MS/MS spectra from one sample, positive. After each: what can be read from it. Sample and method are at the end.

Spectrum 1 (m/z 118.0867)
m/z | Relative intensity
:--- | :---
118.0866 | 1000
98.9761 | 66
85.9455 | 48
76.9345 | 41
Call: Ion formula probably C5H12NO2+. A better scan would help confirm this. It comes off at 426 s.

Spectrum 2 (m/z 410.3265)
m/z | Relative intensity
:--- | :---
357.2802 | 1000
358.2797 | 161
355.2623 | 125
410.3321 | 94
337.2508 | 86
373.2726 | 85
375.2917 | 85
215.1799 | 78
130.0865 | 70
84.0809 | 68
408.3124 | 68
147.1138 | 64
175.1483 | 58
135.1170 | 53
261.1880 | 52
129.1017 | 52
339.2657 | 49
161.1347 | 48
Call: [M+NH4]+ of C24H40O4; probably ChenoDeoxyCholic acid, CC(CCC(=O)O)C1CCC2C3C(O)CC4CC(O)CCC4(C)C3CCC12C or a near isomer. Likely class: Steroids and steroid derivatives. Confidence 0.83. It comes off at 410 s.
Structure candidates for C24H40O4 [M+NH4]+, most likely first: Deoxycholic acid, CC(CCC(=O)O)C1CCC2C3CCC4CC(O)CCC4(C)C3CC(O)C12C (30%); ChenoDeoxyCholic acid, CC(CCC(=O)O)C1CCC2C3C(O)CC4CC(O)CCC4(C)C3CCC12C (9%); Hyodeoxycholic acid, CC(CCC(=O)O)C1CCC2C3CC(O)C4CC(O)CCC4(C)C3CCC12C (9%); CC(CCC(=O)O)C1CCC2C3CCC4CC(O)CCC4(C)C3C(O)CC12C (5%); none of these (47%)
Annotated peaks: 135.1170 C10H15+; 175.1483 C13H19+; 215.1799 C16H23+; 357.2802 C24H37O2+ (2 H2O + NH3 lost)

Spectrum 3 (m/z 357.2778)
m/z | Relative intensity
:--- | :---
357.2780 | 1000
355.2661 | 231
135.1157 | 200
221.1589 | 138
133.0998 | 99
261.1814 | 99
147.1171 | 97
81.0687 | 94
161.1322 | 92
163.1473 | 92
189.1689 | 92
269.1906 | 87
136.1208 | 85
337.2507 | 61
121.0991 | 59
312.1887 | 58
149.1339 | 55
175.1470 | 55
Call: Ion formula probably C24H37O2+. It comes off at 403 s.

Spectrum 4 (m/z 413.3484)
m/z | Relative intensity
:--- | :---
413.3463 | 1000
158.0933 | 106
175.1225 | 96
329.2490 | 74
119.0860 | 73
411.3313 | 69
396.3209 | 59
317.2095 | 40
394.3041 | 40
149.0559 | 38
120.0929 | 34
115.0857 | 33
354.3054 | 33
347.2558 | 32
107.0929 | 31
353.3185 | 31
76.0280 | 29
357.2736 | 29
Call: By mass alone: 119.0860 C9H11+. It comes off at 433 s.

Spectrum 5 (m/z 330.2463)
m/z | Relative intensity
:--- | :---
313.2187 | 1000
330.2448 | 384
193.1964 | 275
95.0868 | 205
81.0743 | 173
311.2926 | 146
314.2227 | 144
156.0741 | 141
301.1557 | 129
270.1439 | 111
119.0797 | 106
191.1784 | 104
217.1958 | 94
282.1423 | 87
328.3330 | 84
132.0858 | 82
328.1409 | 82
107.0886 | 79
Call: Ion formula probably C18H36NO2S+. It comes off at 398 s.

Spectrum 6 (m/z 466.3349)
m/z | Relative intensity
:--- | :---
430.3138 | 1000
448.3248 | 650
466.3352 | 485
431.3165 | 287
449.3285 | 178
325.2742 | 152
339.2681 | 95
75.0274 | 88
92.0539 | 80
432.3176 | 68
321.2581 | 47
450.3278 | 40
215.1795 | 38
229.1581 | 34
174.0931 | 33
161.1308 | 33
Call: Tentatively CSCCNC(=O)CCC(C)C1CCC2C3CCC4CC(O)CCC4(C)C3CC(O)C12C or a related isomer (C27H47NO3S, [M+H]+). Likely class: Steroids and steroid derivatives. Confidence 0.52. It comes off at 425 s.
Structure candidates for C27H47NO3S [M+H]+, most likely first: CSCCNC(=O)CCC(C)C1CCC2C3CCC4CC(O)CCC4(C)C3CC(O)C12C (41%); CSCCNC(=O)CCC(C)C1CCC2C3C(O)CC4CC(O)CCC4(C)C3CCC12C (21%); none of these (38%)
Annotated peaks: 75.0274 C3H7S+; 92.0539 C3H10NS+; 321.2581 C24H33+; 325.2742 C20H37O3+; 339.2681 C24H35O+; 430.3138 C27H44NOS+ (2 H2O lost); 448.3248 C27H46NO2S+ (H2O lost); 466.3352 C27H48NO3S+ (precursor)

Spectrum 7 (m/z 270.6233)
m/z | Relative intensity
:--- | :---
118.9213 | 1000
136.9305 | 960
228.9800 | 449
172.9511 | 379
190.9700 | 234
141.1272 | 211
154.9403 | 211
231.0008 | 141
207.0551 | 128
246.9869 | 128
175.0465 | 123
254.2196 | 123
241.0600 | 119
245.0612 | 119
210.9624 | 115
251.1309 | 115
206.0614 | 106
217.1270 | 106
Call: Reads as inorganic or metal-containing ion. A better scan would help confirm this. Confidence 0.77. It comes off at 437 s.

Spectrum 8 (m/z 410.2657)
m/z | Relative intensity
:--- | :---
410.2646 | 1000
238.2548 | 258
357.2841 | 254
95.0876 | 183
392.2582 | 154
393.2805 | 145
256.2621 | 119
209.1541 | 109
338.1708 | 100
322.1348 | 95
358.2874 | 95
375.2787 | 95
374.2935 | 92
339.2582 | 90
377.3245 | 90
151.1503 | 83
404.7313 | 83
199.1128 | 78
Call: Ion formula probably C19H41NO6P+. A better scan would help confirm this. It comes off at 416 s.

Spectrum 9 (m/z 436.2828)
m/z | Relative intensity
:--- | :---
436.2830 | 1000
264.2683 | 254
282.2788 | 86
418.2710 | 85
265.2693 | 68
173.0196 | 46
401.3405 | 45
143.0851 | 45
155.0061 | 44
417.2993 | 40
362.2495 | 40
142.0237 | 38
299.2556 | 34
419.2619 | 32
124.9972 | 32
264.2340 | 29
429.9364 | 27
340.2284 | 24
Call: A weak lead: LPE O-16:2, C21H42NO6P, [M+H]+. It comes off at 431 s.

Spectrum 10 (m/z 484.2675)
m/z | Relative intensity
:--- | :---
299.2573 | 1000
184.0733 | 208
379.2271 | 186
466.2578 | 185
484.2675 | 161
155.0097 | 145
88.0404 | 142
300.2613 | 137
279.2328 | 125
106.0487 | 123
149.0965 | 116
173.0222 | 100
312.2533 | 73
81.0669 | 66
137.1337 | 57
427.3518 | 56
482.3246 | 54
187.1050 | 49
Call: A weak lead: LPS 15:0, C21H42NO9P, [M+H]+. A better scan would help confirm this. Confidence 0.69. It comes off at 417 s.
Annotated peaks: 88.0404 C3H6NO2+; 137.1337 C10H17+; 149.0965 C10H13O+; 155.0097 C3H8O5P+; 184.0733 C5H15NO4P+; 279.2328 C18H31O2+; 299.2573 C18H35O3+; 312.2533 C18H34NO3+; 466.2578 C21H41NO8P+ (H2O lost); 484.2675 C21H43NO9P+ (precursor)

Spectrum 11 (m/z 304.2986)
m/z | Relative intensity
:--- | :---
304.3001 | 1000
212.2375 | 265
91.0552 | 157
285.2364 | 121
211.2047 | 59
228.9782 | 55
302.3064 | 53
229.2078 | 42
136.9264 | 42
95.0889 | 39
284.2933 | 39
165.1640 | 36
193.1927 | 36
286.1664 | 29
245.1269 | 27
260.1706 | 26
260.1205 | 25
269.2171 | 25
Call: Ion formula probably C21H38N+. It comes off at 435 s.

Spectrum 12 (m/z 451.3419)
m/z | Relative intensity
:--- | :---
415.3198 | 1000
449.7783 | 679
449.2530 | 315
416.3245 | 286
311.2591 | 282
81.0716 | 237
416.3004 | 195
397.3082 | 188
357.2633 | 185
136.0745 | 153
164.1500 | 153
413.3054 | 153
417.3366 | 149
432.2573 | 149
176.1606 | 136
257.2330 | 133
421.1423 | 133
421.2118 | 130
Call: Ion formula probably C27H47O5+. Some main peaks are unassigned, so the spectrum may be mixed. It comes off at 404 s.

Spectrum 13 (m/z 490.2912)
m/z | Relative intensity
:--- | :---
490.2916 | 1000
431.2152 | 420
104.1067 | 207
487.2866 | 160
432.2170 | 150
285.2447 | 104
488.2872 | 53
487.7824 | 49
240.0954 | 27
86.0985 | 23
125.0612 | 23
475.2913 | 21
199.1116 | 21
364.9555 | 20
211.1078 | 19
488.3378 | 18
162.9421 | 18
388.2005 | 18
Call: Composition C22H46NNaO7P+; not identified further. A better scan would help confirm this. It comes off at 403 s.

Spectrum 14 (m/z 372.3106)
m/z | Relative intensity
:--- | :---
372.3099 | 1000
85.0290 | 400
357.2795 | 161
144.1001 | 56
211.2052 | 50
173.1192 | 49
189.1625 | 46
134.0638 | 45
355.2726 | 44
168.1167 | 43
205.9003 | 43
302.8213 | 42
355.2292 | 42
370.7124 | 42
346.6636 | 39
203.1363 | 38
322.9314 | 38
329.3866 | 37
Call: Composition C21H42NO4+; not identified further. It comes off at 425 s.

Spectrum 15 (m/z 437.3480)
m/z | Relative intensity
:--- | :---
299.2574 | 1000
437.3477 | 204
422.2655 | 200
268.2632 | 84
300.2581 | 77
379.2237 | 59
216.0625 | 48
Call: Likely formula C24H44N4O3 ([M+H]+, ion C24H45N4O3+). A better scan would help confirm this. Confidence 0.71. It comes off at 419 s.
Annotated peaks: 268.2632 C17H34NO+; 437.3477 C24H45N4O3+ (precursor)

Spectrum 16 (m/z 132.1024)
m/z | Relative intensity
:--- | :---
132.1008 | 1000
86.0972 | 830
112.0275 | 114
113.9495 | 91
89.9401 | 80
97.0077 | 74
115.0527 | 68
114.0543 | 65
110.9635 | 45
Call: Likely formula C6H13NO2 ([M+H]+, ion C6H14NO2+). A better scan would help confirm this. Confidence 0.82. It comes off at 399 s.
Structure candidates for C6H13NO2 [M+H]+, most likely first: Isoleucine, CCC(C)C(N)C(=O)O (22%); Leucine, CC(C)CC(N)C(=O)O (4%); none of these (74%)
Annotated peaks: 86.0972 C5H12N+ (CH2O2 lost); 132.1008 C6H14NO2+ (precursor)

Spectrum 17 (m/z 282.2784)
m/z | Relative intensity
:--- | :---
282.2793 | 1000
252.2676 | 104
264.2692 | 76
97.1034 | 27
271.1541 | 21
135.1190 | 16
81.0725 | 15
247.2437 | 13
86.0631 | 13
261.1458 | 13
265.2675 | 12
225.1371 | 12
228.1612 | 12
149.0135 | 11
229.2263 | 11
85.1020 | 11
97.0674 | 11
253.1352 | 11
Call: Composition C18H36NO+; not identified further. It comes off at 414 s.

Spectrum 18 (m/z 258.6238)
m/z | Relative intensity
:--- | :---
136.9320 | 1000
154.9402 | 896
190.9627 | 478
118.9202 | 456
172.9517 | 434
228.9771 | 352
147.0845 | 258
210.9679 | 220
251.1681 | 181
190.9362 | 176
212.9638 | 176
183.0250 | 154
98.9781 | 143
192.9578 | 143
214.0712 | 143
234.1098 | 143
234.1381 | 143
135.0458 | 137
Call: Reads as inorganic or metal-containing ion. Confidence 0.80. It comes off at 435 s.

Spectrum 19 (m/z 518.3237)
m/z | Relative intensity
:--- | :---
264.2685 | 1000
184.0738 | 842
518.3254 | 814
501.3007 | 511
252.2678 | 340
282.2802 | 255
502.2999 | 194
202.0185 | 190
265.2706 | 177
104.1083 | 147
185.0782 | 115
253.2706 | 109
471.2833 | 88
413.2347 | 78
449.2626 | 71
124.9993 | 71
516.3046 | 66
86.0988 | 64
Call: Likely formula C26H48NO7P ([M+H]+, ion C26H49NO7P+). Likely class: Glycerophospholipids. Confidence 0.95. It comes off at 412 s.
Annotated peaks: 124.9993 C2H6O4P+; 184.0738 C5H15NO4P+; 264.2685 C18H34N+; 282.2802 C18H36NO+; 518.3254 C26H49NO7P+ (precursor)

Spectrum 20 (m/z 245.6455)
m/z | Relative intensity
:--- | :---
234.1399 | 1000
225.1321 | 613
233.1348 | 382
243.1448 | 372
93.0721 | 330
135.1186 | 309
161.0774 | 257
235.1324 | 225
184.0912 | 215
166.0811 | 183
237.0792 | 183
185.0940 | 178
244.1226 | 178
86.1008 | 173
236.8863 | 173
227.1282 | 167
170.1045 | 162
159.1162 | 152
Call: Not annotated. It comes off at 412 s.

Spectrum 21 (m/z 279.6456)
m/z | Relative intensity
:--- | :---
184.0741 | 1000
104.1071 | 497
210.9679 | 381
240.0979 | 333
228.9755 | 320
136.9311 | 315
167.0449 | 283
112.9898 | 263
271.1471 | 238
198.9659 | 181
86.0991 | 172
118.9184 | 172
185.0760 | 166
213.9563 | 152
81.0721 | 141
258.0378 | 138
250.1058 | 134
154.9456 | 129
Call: No confident match or formula. It comes off at 437 s.

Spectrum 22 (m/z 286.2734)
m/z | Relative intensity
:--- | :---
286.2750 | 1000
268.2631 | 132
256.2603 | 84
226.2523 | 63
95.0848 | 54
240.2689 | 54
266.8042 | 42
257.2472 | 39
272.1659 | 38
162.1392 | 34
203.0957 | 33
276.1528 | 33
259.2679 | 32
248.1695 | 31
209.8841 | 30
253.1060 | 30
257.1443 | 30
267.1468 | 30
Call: Composition C17H36NO2+; not identified further. It comes off at 413 s.

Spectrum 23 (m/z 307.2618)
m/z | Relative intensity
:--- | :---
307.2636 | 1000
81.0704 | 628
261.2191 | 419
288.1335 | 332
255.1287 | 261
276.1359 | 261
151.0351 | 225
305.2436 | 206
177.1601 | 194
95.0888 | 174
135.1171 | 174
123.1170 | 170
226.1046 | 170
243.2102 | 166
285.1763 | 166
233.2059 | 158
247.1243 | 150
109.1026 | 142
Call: Composition C20H35O2+; not identified further. A better scan would help confirm this. It comes off at 427 s.

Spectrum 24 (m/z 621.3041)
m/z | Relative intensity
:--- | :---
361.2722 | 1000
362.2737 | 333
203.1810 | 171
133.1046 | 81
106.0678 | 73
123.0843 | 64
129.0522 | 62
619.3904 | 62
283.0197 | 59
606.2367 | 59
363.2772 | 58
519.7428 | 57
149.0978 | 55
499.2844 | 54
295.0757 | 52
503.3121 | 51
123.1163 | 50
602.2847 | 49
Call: Composition C29H50O12P+; not identified further. A better scan would help confirm this. It comes off at 427 s.

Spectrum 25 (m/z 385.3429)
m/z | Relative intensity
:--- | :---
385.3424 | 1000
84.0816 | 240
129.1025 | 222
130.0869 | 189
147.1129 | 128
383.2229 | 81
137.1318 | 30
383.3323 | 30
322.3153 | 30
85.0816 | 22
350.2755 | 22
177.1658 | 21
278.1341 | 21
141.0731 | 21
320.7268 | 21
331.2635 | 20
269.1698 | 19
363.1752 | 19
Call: Likely formula C22H44N2O3 ([M+H]+, ion C22H45N2O3+). Likely class: Carboxylic acids and derivatives. Confidence 0.74. It comes off at 424 s.
Structure candidates for C22H44N2O3 [M+H]+, most likely first: Lys-C16:0, CCCCCCCCCCCCCCCC(=O)NC(CCCCN)C(=O)O (17%); 2-amino-6-(hexadecanoylamino)hexanoic acid, CCCCCCCCCCCCCCCC(=O)NCCCCC(N)C(=O)O (13%); none of these (70%)
Annotated peaks: 84.0816 C5H10N+; 129.1025 C6H13N2O+; 130.0869 C6H12NO2+; 137.1318 C10H17+; 147.1129 C6H15N2O2+; 385.3424 C22H45N2O3+ (precursor)

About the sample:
Species: Mus musculus
MS platform: maXis
Preparation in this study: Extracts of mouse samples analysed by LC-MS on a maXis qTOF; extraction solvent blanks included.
Model: MUP-uPA
Genotype: wild type
Title: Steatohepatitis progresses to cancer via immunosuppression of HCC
